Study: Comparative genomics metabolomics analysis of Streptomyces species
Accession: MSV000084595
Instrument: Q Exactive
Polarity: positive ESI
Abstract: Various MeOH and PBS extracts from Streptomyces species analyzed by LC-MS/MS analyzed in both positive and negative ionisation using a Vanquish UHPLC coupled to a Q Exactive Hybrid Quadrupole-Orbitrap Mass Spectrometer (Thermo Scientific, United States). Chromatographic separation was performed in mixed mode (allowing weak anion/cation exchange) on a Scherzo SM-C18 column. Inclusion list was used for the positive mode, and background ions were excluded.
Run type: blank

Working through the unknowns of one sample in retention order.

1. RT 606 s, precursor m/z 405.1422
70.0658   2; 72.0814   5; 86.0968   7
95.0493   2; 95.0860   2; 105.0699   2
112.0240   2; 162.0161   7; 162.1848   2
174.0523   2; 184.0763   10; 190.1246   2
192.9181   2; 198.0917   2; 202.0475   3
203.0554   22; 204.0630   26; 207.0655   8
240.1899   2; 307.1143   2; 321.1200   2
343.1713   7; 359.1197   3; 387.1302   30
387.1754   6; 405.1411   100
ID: Fragments with one fitting formula: 105.0699 C8H9+, 95.0860 C7H11+, 95.0493 C6H7O+, 86.0968 C5H12N+, 72.0814 C4H10N+, 70.0658 C4H8N+. No formula scored well. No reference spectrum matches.

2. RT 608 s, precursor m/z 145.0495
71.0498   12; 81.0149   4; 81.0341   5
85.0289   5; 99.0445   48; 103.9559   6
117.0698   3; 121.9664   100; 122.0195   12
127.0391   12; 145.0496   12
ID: Ion formula C6H9O4+; adduct and structure open. Some main peaks are unassigned, so the spectrum may be mixed.

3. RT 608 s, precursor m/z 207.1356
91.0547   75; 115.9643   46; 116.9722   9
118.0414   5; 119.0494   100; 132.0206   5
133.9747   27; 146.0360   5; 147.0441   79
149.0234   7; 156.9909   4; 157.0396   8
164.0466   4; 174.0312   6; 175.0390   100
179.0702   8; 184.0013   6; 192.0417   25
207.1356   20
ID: Ion formula C11H20NaO2+; adduct and structure open. This ion alone may not settle the call. Some main peaks are unassigned, so the spectrum may be mixed.

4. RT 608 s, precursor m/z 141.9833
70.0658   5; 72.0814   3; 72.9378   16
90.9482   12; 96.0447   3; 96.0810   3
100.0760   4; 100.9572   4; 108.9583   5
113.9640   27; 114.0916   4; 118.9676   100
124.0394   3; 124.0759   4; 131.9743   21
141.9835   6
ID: Probably not a sample metabolite as such: chromium adduct ion, CrC2H6N2O2+. Estimated probability 0.60.

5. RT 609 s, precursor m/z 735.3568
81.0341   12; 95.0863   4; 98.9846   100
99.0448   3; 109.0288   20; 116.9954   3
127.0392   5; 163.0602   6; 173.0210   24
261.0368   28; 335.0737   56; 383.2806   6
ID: Best ion formula, uncertain: C31H60O17P+. Class: Glycerophospholipids. Estimated probability 0.81.
Peaks:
383.2806: C22H39O5+
335.0737: C9H20O11P+
261.0368: C6H14O9P+
173.0210: C3H10O6P+
163.0602: C6H11O5+
127.0392: C6H7O3+
109.0288: C6H5O2+
98.9846: H4O4P+
81.0341: C5H5O+

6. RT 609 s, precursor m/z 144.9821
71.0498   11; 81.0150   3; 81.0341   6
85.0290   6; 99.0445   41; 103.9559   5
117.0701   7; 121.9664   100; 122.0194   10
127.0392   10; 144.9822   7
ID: Likely inorganic or metal-containing ion. A better scan would help confirm this. Estimated probability 0.78.

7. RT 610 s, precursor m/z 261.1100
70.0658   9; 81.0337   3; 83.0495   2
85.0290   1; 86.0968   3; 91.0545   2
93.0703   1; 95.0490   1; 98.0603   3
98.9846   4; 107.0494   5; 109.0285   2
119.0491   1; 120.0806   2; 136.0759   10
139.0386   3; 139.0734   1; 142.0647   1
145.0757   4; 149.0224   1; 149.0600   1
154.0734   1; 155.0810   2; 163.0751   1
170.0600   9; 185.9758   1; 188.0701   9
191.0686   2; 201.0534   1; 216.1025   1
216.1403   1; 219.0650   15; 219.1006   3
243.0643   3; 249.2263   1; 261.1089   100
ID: Neutral losses: C2H2O to 219.1006. Fragments with one fitting formula: 136.0759 C8H10NO+, 120.0806 C8H10N+, 109.0285 C6H5O2+, 107.0494 C7H7O+, 98.0603 C5H8NO+, 95.0490 C6H7O+, 93.0703 C7H9+, 91.0545 C7H7+, 86.0968 C5H12N+, 85.0290 C4H5O2+, 83.0495 C5H7O+, 81.0337 C5H5O+, 70.0658 C4H8N+. Possible markers: 136.0759 (tyrosine immonium), 120.0806 (phenylalanine immonium), 91.0545 (benzyl or tropylium). No formula scored well. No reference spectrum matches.

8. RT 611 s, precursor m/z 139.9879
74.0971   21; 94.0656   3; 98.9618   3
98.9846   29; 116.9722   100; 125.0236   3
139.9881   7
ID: Likely inorganic or metal-containing ion. Estimated probability 0.80.

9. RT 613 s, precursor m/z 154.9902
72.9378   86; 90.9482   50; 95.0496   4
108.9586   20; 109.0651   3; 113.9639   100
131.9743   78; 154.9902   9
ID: Likely inorganic or metal-containing ion. Estimated probability 0.80.

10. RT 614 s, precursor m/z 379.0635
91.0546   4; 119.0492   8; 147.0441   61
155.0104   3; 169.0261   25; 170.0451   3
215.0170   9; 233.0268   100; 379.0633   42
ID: [M+Na]+ of C15H16O10; best candidate, uncertain: Coumaroyl + C6H9O8, O=C(C=Cc1ccc(O)cc1)OC(C(=O)O)C(O)C(O)C(O)C(=O)O. Estimated probability 0.66.
Structure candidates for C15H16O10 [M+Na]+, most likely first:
0.66 Coumaroyl + C6H9O8, O=C(C=Cc1ccc(O)cc1)OC(C(=O)O)C(O)C(O)C(O)C(=O)O
0.34 not listed
Peaks:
379.0633: C15H16NaO10+ precursor
233.0268: C6H10NaO8+
215.0170: C6H8NaO7+
169.0261: C9H6NaO2+
147.0441: C9H7O2+
119.0492: C8H7O+

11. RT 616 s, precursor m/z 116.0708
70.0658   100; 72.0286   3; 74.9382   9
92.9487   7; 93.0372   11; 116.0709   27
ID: Likely Proline, O=C(O)C1CCCN1 or a close isomer (C5H9NO2, [M+H]+). Class: Carboxylic acids and derivatives. Estimated probability 0.87.
Structure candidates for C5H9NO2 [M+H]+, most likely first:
0.48 Proline, O=C(O)C1CCCN1
0.52 not listed
Peaks:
116.0709: C5H10NO2+ precursor
70.0658: C4H8N+ loss of CH2O2

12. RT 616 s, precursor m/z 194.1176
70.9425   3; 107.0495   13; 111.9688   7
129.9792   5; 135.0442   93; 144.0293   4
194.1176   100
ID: Tentatively (4-carboxyphenyl)methyl-trimethylazanium, C[N+](C)(C)Cc1ccc(C(=O)O)cc1 or a related isomer (C11H16NO2, [M]+). Estimated probability 0.52.
Structure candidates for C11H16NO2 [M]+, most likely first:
0.49 (4-carboxyphenyl)methyl-trimethylazanium, C[N+](C)(C)Cc1ccc(C(=O)O)cc1
0.06 (3-carboxyphenyl)methyl-trimethylazanium, C[N+](C)(C)Cc1cccc(C(=O)O)c1
0.45 not listed
Peaks:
194.1176: C11H16NO2+ precursor
135.0442: C8H7O2+ loss of C3H9N
107.0495: C7H7O+ loss of C4H9NO

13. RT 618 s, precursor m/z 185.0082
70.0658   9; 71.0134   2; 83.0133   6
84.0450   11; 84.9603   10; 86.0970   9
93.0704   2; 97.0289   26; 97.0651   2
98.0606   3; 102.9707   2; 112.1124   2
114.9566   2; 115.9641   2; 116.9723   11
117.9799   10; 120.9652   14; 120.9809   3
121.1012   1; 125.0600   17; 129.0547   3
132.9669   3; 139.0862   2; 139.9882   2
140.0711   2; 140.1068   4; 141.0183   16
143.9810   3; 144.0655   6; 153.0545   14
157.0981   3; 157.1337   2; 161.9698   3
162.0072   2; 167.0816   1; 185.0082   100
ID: Neutral losses: CO2 to 141.0183. Fragments with one fitting formula: 97.0289 C5H5O2+, 83.0133 C4H3O2+, 71.0134 C3H3O2+. No formula scored well. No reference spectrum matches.

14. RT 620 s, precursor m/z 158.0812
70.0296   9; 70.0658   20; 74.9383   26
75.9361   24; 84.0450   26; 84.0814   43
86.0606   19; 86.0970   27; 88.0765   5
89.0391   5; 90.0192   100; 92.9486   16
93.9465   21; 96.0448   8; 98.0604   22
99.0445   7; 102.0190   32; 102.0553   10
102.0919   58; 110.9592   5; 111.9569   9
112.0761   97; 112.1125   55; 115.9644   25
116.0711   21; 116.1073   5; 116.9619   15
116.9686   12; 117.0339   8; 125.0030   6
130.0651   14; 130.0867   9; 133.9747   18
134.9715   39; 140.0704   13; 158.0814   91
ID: Likely formula C7H11NO3 ([M+H]+, ion C7H12NO3+). Estimated probability 0.75.
Peaks:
158.0814: C7H12NO3+ precursor
140.0704: C7H10NO2+ loss of H2O
130.0867: C6H12NO2+ loss of CO
116.0711: C5H10NO2+ loss of C2H2O
112.0761: C6H10NO+ loss of CH2O2
102.0919: C5H12NO+ loss of C2O2
102.0553: C4H8NO2+ loss of C3H4O
102.0190: C3H4NO3+ loss of C4H8
99.0445: C5H7O2+ loss of C2H5NO
98.0604: C5H8NO+ loss of C2H4O2
96.0448: C5H6NO+ loss of C2H6O2
90.0192: C2H4NO3+ loss of C5H8
88.0765: C4H10NO+ loss of C3H2O2
86.0970: C5H12N+ loss of C2O3
86.0606: C4H8NO+ loss of C3H4O2
84.0814: C5H10N+ loss of C2H2O3
84.0450: C4H6NO+ loss of C3H6O2
70.0658: C4H8N+ loss of C3H4O3
70.0296: C3H4NO+ loss of C4H8O2

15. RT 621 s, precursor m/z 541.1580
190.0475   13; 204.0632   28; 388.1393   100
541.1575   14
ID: Tentative formulas, best first: C28H26N2NaO8+, score 0.58. If right, neutral C28H26N2O8, [M+Na]+. Under C28H26N2NaO8+: peaks explained: 388.1393 C20H22NO7+, 204.0632 C9H11NNaO3+, 190.0475 C8H9NNaO3+. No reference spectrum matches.

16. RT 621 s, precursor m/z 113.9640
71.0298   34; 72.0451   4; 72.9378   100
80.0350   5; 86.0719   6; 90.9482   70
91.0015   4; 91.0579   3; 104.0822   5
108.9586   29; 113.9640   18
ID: Probably not a sample metabolite as such: iron adduct ion, FeC2H4NO+. Estimated probability 0.97.
